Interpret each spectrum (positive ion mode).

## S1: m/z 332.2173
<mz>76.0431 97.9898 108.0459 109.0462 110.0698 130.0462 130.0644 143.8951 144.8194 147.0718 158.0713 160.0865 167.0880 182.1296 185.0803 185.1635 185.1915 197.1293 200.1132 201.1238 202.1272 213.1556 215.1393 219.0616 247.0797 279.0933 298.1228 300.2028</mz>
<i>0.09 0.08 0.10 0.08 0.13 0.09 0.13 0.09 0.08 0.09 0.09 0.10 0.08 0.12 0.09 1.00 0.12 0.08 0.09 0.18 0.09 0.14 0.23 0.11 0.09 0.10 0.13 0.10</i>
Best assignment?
Ranked ion formulas (unconfirmed): C15H30N3O5+, score 0.11. Elutes at 0.8 min.

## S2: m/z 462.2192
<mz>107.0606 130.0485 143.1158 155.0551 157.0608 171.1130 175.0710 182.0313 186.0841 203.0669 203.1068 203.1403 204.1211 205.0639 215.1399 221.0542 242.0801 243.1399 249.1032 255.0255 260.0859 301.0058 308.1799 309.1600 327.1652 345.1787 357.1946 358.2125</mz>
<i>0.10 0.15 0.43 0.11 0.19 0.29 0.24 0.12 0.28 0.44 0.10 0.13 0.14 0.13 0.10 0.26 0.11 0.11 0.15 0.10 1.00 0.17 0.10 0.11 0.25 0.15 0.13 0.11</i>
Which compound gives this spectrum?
No confident match or formula. Elutes at 0.8 min.

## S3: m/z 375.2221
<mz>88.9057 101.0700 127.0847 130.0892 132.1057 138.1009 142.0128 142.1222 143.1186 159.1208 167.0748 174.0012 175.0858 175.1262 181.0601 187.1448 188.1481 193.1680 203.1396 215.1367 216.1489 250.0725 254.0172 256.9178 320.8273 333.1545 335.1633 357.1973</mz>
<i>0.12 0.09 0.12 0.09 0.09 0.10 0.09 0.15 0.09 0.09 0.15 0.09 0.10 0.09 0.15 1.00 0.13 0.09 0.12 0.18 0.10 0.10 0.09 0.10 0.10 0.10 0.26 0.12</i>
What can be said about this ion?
Ranked ion formulas (unconfirmed): C16H31N4O6+, score 0.13. Low-mass fragments fit 142.0128 C5H4NO4+, 101.0700 C4H9N2O+. Elutes at 0.9 min.

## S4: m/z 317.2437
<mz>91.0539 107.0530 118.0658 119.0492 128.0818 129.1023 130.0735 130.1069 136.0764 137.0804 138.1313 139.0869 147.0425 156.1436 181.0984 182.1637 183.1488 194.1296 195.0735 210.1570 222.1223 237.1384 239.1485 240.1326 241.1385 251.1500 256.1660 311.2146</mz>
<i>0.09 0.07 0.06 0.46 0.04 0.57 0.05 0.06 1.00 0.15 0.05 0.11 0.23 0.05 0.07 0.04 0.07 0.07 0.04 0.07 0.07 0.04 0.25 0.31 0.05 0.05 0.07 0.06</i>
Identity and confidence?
Ranked ion formulas (unconfirmed): C16H33N2O4+, score 0.16. Elutes at 1.5 min.

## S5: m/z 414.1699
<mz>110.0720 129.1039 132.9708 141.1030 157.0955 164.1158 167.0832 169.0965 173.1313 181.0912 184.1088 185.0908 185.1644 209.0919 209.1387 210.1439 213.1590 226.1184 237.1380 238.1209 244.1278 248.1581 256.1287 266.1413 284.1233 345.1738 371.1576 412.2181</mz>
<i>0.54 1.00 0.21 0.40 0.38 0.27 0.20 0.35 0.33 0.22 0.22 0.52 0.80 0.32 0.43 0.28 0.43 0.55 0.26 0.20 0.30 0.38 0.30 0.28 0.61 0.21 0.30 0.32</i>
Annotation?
Ranked ion formulas (unconfirmed): C18H28N3O6S+, score 0.13. Elutes at 1.6 min.

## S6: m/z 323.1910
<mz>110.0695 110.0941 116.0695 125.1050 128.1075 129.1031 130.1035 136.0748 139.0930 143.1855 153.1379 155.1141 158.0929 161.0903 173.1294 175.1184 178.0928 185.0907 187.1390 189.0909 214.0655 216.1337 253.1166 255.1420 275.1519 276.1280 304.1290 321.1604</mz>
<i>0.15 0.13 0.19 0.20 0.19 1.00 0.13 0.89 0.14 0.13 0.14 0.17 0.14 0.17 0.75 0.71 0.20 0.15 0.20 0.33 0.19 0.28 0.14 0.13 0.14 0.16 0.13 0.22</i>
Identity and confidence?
Low-mass fragments fit 161.0903 C6H13N2O3+, 116.0695 C5H10NO2+. Elutes at 2.6 min.

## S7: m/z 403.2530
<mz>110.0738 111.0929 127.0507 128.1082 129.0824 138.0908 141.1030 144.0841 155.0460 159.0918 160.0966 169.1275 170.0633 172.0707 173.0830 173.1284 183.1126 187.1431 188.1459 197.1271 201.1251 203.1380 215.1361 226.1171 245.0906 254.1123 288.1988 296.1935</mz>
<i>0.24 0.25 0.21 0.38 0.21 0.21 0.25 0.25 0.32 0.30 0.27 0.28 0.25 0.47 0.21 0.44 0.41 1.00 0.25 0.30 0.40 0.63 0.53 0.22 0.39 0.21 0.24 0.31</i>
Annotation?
Low-mass fragments fit 111.0929 C6H11N2+. Elutes at 2.6 min.

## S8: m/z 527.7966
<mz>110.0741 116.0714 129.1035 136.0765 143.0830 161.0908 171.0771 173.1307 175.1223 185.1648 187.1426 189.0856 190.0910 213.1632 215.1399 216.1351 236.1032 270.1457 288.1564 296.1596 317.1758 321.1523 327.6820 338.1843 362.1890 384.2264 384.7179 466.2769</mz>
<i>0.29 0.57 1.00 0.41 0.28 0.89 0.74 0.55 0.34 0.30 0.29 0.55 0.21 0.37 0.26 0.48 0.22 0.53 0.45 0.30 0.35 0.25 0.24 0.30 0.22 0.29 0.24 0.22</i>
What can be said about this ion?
Low-mass fragments fit 161.0908 C6H13N2O3+, 116.0714 C5H10NO2+. Elutes at 2.7 min.

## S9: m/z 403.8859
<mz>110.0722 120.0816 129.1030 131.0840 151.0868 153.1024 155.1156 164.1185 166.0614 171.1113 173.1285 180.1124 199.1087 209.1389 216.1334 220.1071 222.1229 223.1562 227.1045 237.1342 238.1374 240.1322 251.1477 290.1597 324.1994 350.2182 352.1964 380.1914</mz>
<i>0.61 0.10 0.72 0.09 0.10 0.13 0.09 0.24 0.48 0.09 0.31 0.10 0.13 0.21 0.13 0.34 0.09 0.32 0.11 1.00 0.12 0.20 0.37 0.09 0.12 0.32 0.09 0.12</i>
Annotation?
No confident match or formula. Elutes at 3.0 min.

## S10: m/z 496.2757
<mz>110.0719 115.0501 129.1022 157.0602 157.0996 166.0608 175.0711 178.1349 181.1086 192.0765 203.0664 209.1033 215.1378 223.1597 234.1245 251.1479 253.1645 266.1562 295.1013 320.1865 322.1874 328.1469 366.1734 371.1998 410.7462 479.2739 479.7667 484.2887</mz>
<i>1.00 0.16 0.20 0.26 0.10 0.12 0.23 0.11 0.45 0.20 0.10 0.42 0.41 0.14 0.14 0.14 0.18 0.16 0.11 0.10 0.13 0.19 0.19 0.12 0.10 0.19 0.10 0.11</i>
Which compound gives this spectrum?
Not annotated. Elutes at 3.1 min.

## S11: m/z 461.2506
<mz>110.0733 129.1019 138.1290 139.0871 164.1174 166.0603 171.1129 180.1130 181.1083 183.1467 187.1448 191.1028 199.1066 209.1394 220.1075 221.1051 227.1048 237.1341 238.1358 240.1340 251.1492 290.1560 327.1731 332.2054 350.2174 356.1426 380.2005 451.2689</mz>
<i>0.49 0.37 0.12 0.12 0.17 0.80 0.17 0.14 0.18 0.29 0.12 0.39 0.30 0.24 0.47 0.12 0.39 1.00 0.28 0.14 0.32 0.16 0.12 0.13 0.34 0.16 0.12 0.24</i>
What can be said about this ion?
Mass differences fit C5H7NO3 to 332.2054. Low-mass fragments fit 138.1290 C9H16N+. Elutes at 3.1 min.

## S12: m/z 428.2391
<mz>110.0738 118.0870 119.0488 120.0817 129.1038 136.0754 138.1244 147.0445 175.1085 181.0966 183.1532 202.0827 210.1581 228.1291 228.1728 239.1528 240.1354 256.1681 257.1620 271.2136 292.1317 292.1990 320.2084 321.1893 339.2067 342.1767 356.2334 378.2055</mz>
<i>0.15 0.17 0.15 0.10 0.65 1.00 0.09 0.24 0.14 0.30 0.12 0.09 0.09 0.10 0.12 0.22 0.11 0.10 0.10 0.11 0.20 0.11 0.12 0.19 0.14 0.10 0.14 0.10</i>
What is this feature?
Ranked ion formulas (unconfirmed): C20H34N3O7+, score 0.09. Low-mass fragments fit 118.0870 C5H12NO2+. Elutes at 3.2 min.

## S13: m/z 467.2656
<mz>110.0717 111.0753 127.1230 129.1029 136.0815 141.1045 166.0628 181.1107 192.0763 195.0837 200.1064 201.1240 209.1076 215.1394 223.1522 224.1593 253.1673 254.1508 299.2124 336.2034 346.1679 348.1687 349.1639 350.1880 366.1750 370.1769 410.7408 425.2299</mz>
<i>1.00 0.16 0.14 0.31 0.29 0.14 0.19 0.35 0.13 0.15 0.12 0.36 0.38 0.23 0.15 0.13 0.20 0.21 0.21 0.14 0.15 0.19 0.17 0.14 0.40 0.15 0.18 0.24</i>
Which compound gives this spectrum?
Low-mass fragments fit 127.1230 C7H15N2+. Elutes at 3.2 min.

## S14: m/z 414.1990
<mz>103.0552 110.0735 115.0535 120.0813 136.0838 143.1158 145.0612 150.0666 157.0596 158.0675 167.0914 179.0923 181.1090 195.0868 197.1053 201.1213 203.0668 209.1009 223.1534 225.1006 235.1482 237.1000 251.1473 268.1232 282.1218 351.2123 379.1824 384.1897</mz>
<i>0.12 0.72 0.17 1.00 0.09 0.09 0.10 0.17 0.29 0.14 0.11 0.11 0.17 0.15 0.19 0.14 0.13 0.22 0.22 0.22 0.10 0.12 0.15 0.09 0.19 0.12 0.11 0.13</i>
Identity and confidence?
Mass differences fit CH2O to 384.1897. Elutes at 3.2 min.

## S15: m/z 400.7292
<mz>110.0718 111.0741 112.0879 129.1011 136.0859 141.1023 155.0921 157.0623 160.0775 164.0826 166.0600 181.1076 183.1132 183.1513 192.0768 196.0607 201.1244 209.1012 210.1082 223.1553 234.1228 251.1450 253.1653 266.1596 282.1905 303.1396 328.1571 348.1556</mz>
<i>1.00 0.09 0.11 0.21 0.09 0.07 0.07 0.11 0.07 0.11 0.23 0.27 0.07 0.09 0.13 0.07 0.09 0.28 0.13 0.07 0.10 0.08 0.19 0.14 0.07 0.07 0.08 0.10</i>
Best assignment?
No confident match or formula. Elutes at 3.3 min.

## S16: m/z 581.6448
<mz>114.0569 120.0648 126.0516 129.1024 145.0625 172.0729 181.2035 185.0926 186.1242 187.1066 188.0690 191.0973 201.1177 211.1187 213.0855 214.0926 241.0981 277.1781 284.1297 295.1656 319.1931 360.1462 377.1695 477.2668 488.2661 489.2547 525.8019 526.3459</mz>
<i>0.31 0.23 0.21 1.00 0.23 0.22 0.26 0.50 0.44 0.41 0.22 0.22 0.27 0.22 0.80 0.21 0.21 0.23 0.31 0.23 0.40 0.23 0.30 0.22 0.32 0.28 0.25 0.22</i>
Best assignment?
Low-mass fragments fit 120.0648 C4H10NO3+, 114.0569 C5H8NO2+. Elutes at 3.4 min.

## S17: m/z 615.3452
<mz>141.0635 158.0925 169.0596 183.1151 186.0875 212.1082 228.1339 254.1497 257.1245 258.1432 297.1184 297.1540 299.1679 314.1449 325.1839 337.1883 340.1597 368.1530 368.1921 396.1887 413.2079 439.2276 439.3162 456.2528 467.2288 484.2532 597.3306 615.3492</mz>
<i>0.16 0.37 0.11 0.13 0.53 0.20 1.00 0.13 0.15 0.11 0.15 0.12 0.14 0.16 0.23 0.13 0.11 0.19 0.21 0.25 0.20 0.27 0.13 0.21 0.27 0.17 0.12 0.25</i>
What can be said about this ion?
Ranked ion formulas (unconfirmed): C30H51N2O11+, score 0.12. Mass differences fit H2O to 597.3306, C6H8O6 to 439.3162. Elutes at 3.4 min.

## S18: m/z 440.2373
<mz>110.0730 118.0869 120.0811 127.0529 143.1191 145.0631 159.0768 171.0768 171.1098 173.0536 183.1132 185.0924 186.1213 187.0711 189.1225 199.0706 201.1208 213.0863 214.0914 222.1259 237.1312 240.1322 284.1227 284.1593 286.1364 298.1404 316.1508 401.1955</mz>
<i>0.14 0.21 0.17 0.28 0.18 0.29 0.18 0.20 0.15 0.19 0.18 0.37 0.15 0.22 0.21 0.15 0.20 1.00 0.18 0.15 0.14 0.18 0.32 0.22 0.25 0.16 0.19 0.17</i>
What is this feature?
Low-mass fragments fit 118.0869 C5H12NO2+. Elutes at 3.5 min.

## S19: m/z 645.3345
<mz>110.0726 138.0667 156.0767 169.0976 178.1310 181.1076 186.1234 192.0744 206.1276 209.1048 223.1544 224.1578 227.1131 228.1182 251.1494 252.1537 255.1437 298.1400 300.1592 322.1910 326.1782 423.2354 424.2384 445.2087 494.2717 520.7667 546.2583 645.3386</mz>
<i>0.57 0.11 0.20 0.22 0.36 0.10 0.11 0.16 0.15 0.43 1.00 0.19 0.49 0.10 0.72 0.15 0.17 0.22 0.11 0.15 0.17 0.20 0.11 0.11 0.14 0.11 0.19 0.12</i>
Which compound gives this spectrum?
Best ion formula, uncertain: C30H45N8O8+. Elutes at 3.9 min.

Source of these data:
Source: Homo sapiens
MS platform: maXis
Study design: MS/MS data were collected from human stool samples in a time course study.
Material: stool
Method: maXis instrument, MS/MS
Dataset: Human Stool Study from Human Stool
MassIVE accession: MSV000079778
